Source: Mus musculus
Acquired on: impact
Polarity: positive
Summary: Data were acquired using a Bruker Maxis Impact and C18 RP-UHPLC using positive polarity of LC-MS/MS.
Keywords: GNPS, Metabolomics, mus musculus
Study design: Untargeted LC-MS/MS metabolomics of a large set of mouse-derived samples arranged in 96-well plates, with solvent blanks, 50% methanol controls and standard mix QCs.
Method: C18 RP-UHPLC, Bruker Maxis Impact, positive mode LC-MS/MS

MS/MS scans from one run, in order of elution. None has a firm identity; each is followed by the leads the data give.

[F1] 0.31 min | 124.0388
{"mass": [78.034, 80.049, 81.051, 96.044, 111.031, 122.023, 124.038], "abundance": [392, 536, 30, 289, 127, 49, 1000], "assignment": ["C5H4N+", "C5H6N+", "", "C5H6NO+", "C5H5NO2+•", "", "C6H6NO2+ (precursor)"]}
Identity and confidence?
Likely nicotinic acid, O=C(O)c1cccnc1 (C6H5NO2, [M+H]+). Estimated probability 0.89.
Ranked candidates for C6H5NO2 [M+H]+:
- nicotinic acid, O=C(O)c1cccnc1: 89%
- other: 11%

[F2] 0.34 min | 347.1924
{"mass": [72.081, 83.060, 84.045, 101.071, 120.065, 129.065, 138.090, 155.117, 182.128, 183.112, 184.116, 200.139, 210.123, 329.182], "abundance": [69, 107, 138, 70, 119, 66, 403, 240, 759, 1000, 94, 330, 78, 58], "assignment": ["C4H10N+", "C4H7N2+", "C4H6NO+", "C4H9N2O+", "C4H10NO3+", "C5H9N2O2+", "C8H12NO+", "C8H15N2O+", "C9H16N3O+", "C9H15N2O2+", "", "C9H18N3O2+", "C10H16N3O2+", "C14H25N4O5+"]}
Which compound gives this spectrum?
Tentatively Gln-Val-Thr, CC(C)C(NC(=O)C(N)CCC(N)=O)C(=O)NC(C(=O)O)C(C)O or a related isomer (C14H26N4O6, [M+H]+). Estimated probability 0.56.
Ranked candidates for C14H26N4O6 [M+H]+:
- Gln-Val-Thr, CC(C)C(NC(=O)C(N)CCC(N)=O)C(=O)NC(C(=O)O)C(C)O: 56%
- other: 44%

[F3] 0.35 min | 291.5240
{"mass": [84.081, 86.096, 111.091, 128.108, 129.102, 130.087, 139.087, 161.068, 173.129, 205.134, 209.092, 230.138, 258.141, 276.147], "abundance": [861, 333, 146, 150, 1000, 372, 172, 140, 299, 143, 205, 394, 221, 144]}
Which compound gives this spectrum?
Low-mass fragments fit 86.096 C5H12N+, 84.081 C5H10N+. Often a marker: 86.096 (leucine or isoleucine immonium), 84.081 (lysine or pipecolate immonium); isomers are possible. Formula: undetermined. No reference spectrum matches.

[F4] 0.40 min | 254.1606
{"mass": [70.066, 72.081, 84.045, 98.060, 125.070, 130.097, 154.073, 158.092, 167.117, 175.118, 194.129, 195.112, 196.115, 254.160], "abundance": [24, 22, 30, 61, 180, 21, 22, 22, 260, 53, 45, 1000, 79, 91], "assignment": ["", "", "", "C5H8NO+", "C6H9N2O+", "", "", "", "C9H15N2O+", "C6H15N4O2+", "C10H16N3O+", "C10H15N2O2+", "", "C11H20N5O2+ (precursor)"]}
Which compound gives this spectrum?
Tentatively Verpacamide A, NC(N)=NCCCC1NC(=O)C2CCCN2C1=O or a related isomer (C11H19N5O2, [M+H]+). Likely class: Carboxylic acids and derivatives. Estimated probability 0.58.
Ranked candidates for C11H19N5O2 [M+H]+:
- Verpacamide A, NC(N)=NCCCC1NC(=O)C2CCCN2C1=O: 58%
- other: 42%

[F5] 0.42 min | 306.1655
{"mass": [74.060, 84.045, 86.097, 98.060, 110.070, 116.070, 118.086, 136.075, 143.081, 161.089, 165.053, 173.128, 183.110, 219.132], "abundance": [84, 81, 101, 94, 70, 1000, 111, 257, 169, 203, 115, 344, 69, 154], "assignment": ["C3H8NO+", "C4H6NO+", "C5H12N+", "C5H8NO+", "C5H8N3+", "C5H10NO2+", "C5H12NO2+", "C8H10NO+", "C6H11N2O2+", "", "C9H9O3+", "C8H17N2O2+", "", "C9H19N2O4+"]}
What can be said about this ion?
Tentatively Ser-Thr-Val, CC(C)C(NC(=O)C(NC(=O)C(N)CO)C(C)O)C(=O)O or a related isomer (C12H23N3O6, [M+H]+). Estimated probability 0.51.
Ranked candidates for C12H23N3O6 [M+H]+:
- Ser-Thr-Val, CC(C)C(NC(=O)C(NC(=O)C(N)CO)C(C)O)C(=O)O: 41%
- other: 59%

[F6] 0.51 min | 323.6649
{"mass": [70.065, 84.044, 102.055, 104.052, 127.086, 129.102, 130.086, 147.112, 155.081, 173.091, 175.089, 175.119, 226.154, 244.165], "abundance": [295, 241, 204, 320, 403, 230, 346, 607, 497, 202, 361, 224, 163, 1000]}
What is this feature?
Low-mass fragments fit 102.055 C4H8NO2+, 84.044 C4H6NO+, 70.065 C4H8N+. Often a marker: 84.044 (glutamate or glutamine fragment), 70.065 (proline immonium); isomers are possible. Formula: undetermined. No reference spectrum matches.

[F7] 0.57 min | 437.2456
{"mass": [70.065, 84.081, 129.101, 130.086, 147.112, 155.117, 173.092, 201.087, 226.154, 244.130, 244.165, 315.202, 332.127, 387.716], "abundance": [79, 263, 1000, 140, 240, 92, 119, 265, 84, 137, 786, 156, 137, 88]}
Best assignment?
Low-mass fragments fit 84.081 C5H10N+, 70.065 C4H8N+. Often a marker: 84.081 (lysine or pipecolate immonium); isomers are possible. Formula candidates: C23H37N2O4S+, score 0.09. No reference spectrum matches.

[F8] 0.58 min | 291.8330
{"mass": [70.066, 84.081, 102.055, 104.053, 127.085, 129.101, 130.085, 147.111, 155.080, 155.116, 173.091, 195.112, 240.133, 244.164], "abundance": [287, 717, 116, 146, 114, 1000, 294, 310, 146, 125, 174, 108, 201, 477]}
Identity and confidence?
Low-mass fragments fit 84.081 C5H10N+. Often a marker: 84.081 (lysine or pipecolate immonium); isomers are possible. Formula: undetermined. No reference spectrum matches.

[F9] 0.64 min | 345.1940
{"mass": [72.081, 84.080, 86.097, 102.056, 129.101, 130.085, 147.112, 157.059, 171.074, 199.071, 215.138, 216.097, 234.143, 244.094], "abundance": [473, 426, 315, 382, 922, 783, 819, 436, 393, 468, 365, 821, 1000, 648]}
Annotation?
Low-mass fragments fit 86.097 C5H12N+, 84.080 C5H10N+, 72.081 C4H10N+. Often a marker: 86.097 (leucine or isoleucine immonium), 84.080 (lysine or pipecolate immonium); isomers are possible. Formula: undetermined. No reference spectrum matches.

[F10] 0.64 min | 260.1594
{"mass": [83.060, 84.045, 86.096, 87.099, 101.072, 129.066, 130.083, 132.101, 196.145, 197.128, 214.158, 225.123, 242.149, 243.138], "abundance": [392, 1000, 910, 49, 79, 87, 49, 683, 270, 461, 57, 57, 667, 130], "assignment": ["C4H7N2+", "C4H6NO+", "C5H12N+", "", "C4H9N2O+", "C5H9N2O2+", "", "C6H14NO2+", "C10H18N3O+", "C10H17N2O2+", "", "C11H17N2O3+", "C11H20N3O3+", ""]}
Best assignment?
Tentatively Gln-Leu, CC(C)CC(NC(=O)C(N)CCC(N)=O)C(=O)O or a related isomer (C11H21N3O4, [M+H]+). Likely class: Carboxylic acids and derivatives. Estimated probability 0.55.
Ranked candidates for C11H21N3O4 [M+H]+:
- Gln-Leu, CC(C)CC(NC(=O)C(N)CCC(N)=O)C(=O)O: 55%
- Gln-Ile, CCC(C)C(NC(=O)C(N)CCC(N)=O)C(=O)O: 5%
- other: 40%

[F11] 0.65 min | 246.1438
{"mass": [93.044, 110.023, 110.071, 111.070, 113.106, 116.069, 141.102, 152.082, 166.059, 171.076, 178.133, 179.091, 223.155, 234.124], "abundance": [66, 107, 1000, 66, 154, 110, 349, 75, 136, 66, 131, 103, 77, 123], "assignment": ["C5H5N2+", "C5H4NO2+", "C5H8N3+", "", "C6H13N2+", "", "C7H13N2O+", "C7H10N3O+", "C7H8N3O2+", "C7H11N2O3+", "", "", "", ""]}
Best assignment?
Tentatively Asn-Leu, CC(C)CC(NC(=O)C(N)CC(N)=O)C(=O)O or a related isomer (C10H19N3O4, [M+H]+). Likely class: Carboxylic acids and derivatives. Estimated probability 0.53.
Ranked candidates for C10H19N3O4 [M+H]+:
- Asn-Leu, CC(C)CC(NC(=O)C(N)CC(N)=O)C(=O)O: 53%
- other: 47%

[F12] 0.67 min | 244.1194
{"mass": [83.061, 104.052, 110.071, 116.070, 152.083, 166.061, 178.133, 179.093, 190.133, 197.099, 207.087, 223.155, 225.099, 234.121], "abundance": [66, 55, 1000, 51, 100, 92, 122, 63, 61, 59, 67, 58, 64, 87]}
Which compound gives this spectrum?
Formula: undetermined. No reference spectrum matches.

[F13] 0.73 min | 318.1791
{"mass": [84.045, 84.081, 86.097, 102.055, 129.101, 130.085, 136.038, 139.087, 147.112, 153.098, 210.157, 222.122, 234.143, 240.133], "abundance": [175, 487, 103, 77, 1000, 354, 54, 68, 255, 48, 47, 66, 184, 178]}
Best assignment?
Low-mass fragments fit 147.112 C6H15N2O2+, 139.087 C7H11N2O+, 102.055 C4H8NO2+, 86.097 C5H12N+, 84.081 C5H10N+, 84.045 C4H6NO+. Often a marker: 84.081 (lysine or pipecolate immonium), 84.045 (glutamate or glutamine fragment); isomers are possible. Formula: undetermined. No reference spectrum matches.

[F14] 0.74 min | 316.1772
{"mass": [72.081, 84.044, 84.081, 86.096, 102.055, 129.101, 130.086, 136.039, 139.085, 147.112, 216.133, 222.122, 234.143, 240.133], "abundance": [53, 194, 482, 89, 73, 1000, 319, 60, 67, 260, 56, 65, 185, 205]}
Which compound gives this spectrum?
Low-mass fragments fit 147.112 C6H15N2O2+, 102.055 C4H8NO2+, 86.096 C5H12N+, 84.081 C5H10N+, 84.044 C4H6NO+, 72.081 C4H10N+. Often a marker: 84.081 (lysine or pipecolate immonium), 84.044 (glutamate or glutamine fragment); isomers are possible. Formula candidates: C16H22N5O2+, score 0.14. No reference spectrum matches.

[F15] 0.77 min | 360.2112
{"mass": [72.081, 86.096, 87.099, 102.056, 127.040, 130.051, 145.049, 148.060, 185.164, 186.167, 213.156, 247.125, 261.144, 262.144], "abundance": [232, 1000, 60, 39, 76, 87, 89, 310, 768, 90, 62, 49, 229, 44], "assignment": ["C4H10N+", "C5H12N+", "", "", "", "", "C6H9O4+", "C5H10NO4+", "C10H21N2O+", "", "", "", "C11H21N2O5+", "C15H20NO3+"]}
Best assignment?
Tentatively Ile-Val-Glu, CCC(C)C(N)C(=O)NC(C(=O)NC(CCC(=O)O)C(=O)O)C(C)C or a related isomer (C16H29N3O6, [M+H]+). Likely class: Polypeptides. Estimated probability 0.51.
Ranked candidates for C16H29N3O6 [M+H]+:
- Leu-Val-Glu, CC(C)CC(N)C(=O)NC(C(=O)NC(CCC(=O)O)C(=O)O)C(C)C: 18%
- Ile-Val-Glu, CCC(C)C(N)C(=O)NC(C(=O)NC(CCC(=O)O)C(=O)O)C(C)C: 9%
- Val-Leu-Glu, CC(C)CC(NC(=O)C(N)C(C)C)C(=O)NC(CCC(=O)O)C(=O)O: 4%
- other: 69%

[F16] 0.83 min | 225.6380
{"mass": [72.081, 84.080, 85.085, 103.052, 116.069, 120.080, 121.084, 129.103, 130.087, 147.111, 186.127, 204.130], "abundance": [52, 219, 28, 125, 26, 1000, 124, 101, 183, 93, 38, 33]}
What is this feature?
Formula: undetermined. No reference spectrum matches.

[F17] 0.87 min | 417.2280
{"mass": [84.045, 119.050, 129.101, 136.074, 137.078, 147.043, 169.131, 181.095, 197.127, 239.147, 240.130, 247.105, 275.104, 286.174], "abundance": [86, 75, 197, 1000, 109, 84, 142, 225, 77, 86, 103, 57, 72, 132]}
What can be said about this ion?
Low-mass fragments fit 84.045 C4H6NO+. Formula: undetermined. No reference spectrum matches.

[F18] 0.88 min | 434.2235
{"mass": [86.096, 105.065, 127.086, 129.101, 145.095, 148.060, 155.080, 173.092, 181.059, 187.143, 197.126, 215.139, 216.097, 261.144], "abundance": [789, 662, 225, 244, 346, 673, 492, 289, 250, 1000, 216, 202, 634, 613], "assignment": ["C5H12N+", "C3H9N2O2+", "C6H11N2O+", "C6H13N2O+", "C6H13N2O2+", "C5H10NO4+", "C7H11N2O2+", "C7H13N2O3+", "C8H9N2O3+", "C9H19N2O2+", "", "C10H19N2O3+", "C8H14N3O4+", "C11H21N2O5+"]}
What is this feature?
Ion C17H32N5O8+, likely [M+H]+ of C17H31N5O8; structure open. Likely class: Polypeptides. Estimated probability 0.88.

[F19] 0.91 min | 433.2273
{"mass": [86.096, 100.075, 105.065, 129.101, 132.101, 145.095, 148.060, 155.080, 173.090, 181.061, 187.143, 197.128, 216.095, 261.141], "abundance": [757, 232, 446, 263, 180, 549, 657, 452, 240, 216, 1000, 253, 391, 582], "assignment": ["C5H12N+", "C5H10NO+", "C3H9N2O2+", "C6H13N2O+", "C6H14NO2+", "C6H13N2O2+", "C5H10NO4+", "C7H11N2O2+", "C7H13N2O3+", "C8H9N2O3+", "C9H19N2O2+", "C10H17N2O2+", "", "C11H21N2O5+"]}
What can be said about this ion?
Ion C18H33N4O8+, likely [M+H]+ of C18H32N4O8; structure open. Estimated probability 0.88.
Ranked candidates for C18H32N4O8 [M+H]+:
- CC(C)CC(NC(=O)C(NC(=O)C(C)N)C(C)O)C(=O)NC(CCC(=O)O)C(=O)O (in silico): 14%
- other: 86%

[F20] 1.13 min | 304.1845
{"mass": [74.060, 86.096, 100.075, 110.059, 127.085, 132.101, 141.138, 145.096, 169.132, 173.090, 187.142, 197.127, 215.138, 233.147], "abundance": [500, 421, 809, 514, 243, 765, 222, 1000, 244, 207, 358, 282, 231, 586], "assignment": ["C3H8NO+", "C5H12N+", "C5H10NO+", "C6H8NO+", "C6H11N2O+", "C6H14NO2+", "C8H17N2+", "C6H13N2O2+", "C9H17N2O+", "C7H13N2O3+", "C9H19N2O2+", "C10H17N2O2+", "C10H19N2O3+", "C10H21N2O4+"]}
Best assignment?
Ion C13H26N3O5+, likely [M+H]+ of C13H25N3O5; structure open. This scan alone may not settle the call. Estimated probability 0.77.
Ranked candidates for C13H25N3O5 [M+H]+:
- Ala-Thr-Leu, CC(C)CC(NC(=O)C(NC(=O)C(C)N)C(C)O)C(=O)O: 12%
- Ala-Thr-Ile, CCC(C)C(NC(=O)C(NC(=O)C(C)N)C(C)O)C(=O)O: 5%
- other: 83%

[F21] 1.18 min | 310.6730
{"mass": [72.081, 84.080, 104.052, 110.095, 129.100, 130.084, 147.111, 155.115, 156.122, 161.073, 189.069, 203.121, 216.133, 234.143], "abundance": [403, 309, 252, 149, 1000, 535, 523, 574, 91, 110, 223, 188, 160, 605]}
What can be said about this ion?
Low-mass fragments fit 84.080 C5H10N+, 72.081 C4H10N+. Often a marker: 84.080 (lysine or pipecolate immonium); isomers are possible. Formula: undetermined. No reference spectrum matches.

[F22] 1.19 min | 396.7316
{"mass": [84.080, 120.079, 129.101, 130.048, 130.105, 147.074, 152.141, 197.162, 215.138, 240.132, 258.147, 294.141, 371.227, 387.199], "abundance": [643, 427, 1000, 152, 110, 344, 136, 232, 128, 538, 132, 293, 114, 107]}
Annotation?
Low-mass fragments fit 84.080 C5H10N+. Often a marker: 84.080 (lysine or pipecolate immonium); isomers are possible. Formula: undetermined. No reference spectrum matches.

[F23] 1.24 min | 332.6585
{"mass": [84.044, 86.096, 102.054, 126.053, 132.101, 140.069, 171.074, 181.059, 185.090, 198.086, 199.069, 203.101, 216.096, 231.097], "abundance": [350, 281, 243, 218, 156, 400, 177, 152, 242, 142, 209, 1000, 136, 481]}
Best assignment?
Low-mass fragments fit 102.054 C4H8NO2+, 86.096 C5H12N+, 84.044 C4H6NO+. Often a marker: 86.096 (leucine or isoleucine immonium), 84.044 (glutamate or glutamine fragment); isomers are possible. Formula: undetermined. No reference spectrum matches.

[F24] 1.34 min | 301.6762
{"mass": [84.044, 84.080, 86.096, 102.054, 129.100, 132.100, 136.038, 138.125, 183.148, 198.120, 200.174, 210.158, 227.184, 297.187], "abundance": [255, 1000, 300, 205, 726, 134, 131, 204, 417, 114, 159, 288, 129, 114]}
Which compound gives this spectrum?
Low-mass fragments fit 86.096 C5H12N+, 84.080 C5H10N+, 84.044 C4H6NO+. Often a marker: 86.096 (leucine or isoleucine immonium), 84.080 (lysine or pipecolate immonium), 84.044 (glutamate or glutamine fragment); isomers are possible. Formula: undetermined. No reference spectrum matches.

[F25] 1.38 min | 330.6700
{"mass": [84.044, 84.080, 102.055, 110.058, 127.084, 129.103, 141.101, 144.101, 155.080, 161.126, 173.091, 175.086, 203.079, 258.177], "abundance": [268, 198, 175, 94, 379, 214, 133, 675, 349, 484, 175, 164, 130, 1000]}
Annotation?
Low-mass fragments fit 102.055 C4H8NO2+, 84.080 C5H10N+, 84.044 C4H6NO+. Often a marker: 84.080 (lysine or pipecolate immonium), 84.044 (glutamate or glutamine fragment); isomers are possible. Formula: undetermined. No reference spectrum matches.

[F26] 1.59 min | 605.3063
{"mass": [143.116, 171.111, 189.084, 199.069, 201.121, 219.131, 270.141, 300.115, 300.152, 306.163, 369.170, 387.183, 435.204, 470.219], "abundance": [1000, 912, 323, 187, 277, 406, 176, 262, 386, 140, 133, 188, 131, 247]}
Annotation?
Formula: undetermined. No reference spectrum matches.

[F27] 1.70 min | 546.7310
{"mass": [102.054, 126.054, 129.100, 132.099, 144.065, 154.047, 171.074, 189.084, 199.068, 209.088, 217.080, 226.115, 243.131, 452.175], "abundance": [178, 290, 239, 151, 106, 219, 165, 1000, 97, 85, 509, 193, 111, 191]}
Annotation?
Low-mass fragments fit 144.065 C6H10NO3+, 102.054 C4H8NO2+. Formula: undetermined. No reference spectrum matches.

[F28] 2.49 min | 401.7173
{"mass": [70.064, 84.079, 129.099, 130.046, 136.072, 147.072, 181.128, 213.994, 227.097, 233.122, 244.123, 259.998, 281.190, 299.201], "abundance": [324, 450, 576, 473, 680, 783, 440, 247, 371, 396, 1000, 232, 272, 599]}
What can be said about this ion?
Low-mass fragments fit 84.079 C5H10N+, 70.064 C4H8N+. Often a marker: 84.079 (lysine or pipecolate immonium), 70.064 (proline immonium); isomers are possible. Formula: undetermined. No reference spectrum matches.

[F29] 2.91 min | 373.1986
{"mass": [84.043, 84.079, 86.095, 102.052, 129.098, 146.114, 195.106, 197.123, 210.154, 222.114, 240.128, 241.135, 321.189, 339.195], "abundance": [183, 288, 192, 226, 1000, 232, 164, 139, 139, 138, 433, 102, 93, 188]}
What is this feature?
Low-mass fragments fit 86.095 C5H12N+, 84.079 C5H10N+. Often a marker: 86.095 (leucine or isoleucine immonium), 84.079 (lysine or pipecolate immonium); isomers are possible. Formula: undetermined. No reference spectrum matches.
